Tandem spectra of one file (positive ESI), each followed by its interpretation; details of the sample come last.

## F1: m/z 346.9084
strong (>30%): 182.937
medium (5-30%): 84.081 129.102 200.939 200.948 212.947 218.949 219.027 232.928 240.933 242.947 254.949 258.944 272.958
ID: Reads as inorganic or metal-containing ion. RT = 14 s

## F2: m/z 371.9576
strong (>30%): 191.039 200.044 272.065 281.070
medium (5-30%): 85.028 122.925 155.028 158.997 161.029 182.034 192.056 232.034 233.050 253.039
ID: Low-mass fragments fit 85.028 C4H5O2+. RT = 14 s

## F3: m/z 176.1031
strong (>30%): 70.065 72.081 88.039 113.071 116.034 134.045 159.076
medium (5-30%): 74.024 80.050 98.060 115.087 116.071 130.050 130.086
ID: Likely Citrulline, NC(=O)NCCCC(N)C(=O)O or a close isomer (C6H13N3O3, [M+H]+). RT = 19 s.
Ranked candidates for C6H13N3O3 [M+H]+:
- 0.48 Citrulline, NC(=O)NCCCC(N)C(=O)O
- 0.52 something else
Annotated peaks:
- 70.065: C4H8N+
- 72.081: C4H10N+
- 74.024: C2H4NO2+
- 80.050: C5H6N+ (CH8N2O3 lost)
- 88.039: C3H6NO2+ (C3H8N2O lost)
- 98.060: C5H8NO+ (CH6N2O2 lost)
- 113.071: C5H9N2O+ (CH5NO2 lost)
- 115.087: C5H11N2O+ (CH3NO2 lost)
- 116.034: C4H6NO3+ (C2H8N2 lost)
- 116.071: C5H10NO2+ (CH4N2O lost)
- 130.050: C5H8NO3+ (CH6N2 lost)
- 159.076: C6H11N2O3+ (NH3 lost)

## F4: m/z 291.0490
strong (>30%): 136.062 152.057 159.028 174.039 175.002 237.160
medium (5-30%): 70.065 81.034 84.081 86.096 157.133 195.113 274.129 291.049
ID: [M+K]+ of C10H12N4O4; a weak lead is Deoxyinosine, O=c1[nH]cnc2c1ncn2C1CC(O)C(CO)O1 or something close to it. This ion alone may not settle the call. RT = 25 s.
Annotated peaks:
- 70.065: C4H8N+
- 81.034: C5H5O+
- 84.081: C5H10N+
- 174.039: C4H6N4O4+•
- 291.049: C10H12KN4O4+ (precursor)

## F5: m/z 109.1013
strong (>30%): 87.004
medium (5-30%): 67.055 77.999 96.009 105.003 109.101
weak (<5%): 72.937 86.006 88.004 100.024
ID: The ion is C8H13+. This ion alone may not settle the call. Much of the strong signal is not assigned to this ion. RT = 169 s

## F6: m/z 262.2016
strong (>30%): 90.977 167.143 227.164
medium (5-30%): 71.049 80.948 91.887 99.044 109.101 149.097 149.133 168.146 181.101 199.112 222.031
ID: Best ion formula, uncertain: C13H28NO4+. RT = 239 s.
Ranked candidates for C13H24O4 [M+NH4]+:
- 0.14 11-acetyloxyundecanoic acid, CC(=O)OCCCCCCCCCCC(=O)O
- 0.86 something else
Annotated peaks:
- 71.049: C4H7O+
- 99.044: C5H7O2+
- 109.101: C8H13+
- 149.097: C10H13O+
- 149.133: C11H17+
- 167.143: C11H19O+ (C2H9NO3 lost)
- 227.164: C13H23O3+ (H2O + NH3 lost)

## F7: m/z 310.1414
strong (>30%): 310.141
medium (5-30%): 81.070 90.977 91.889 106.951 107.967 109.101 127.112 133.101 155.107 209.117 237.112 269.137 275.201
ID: Best ion formula, uncertain: C17H21NNaO3+. RT = 277 s.
Annotated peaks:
- 81.070: C6H9+
- 109.101: C8H13+
- 127.112: C8H15O+
- 133.101: C10H13+
- 155.107: C9H15O2+
- 209.117: C12H17O3+
- 237.112: C14H16NNaO+•
- 310.141: C17H21NNaO3+ (precursor)

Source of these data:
Organism or sample type: Homo sapiens
Acquired on: Q Exactive
Preparation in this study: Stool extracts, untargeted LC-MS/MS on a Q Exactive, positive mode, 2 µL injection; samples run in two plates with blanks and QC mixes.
Clinical group: schizophrenia
Method: positive mode, Q Exactive
Material: stool
Project: Schizophrenia and aging study
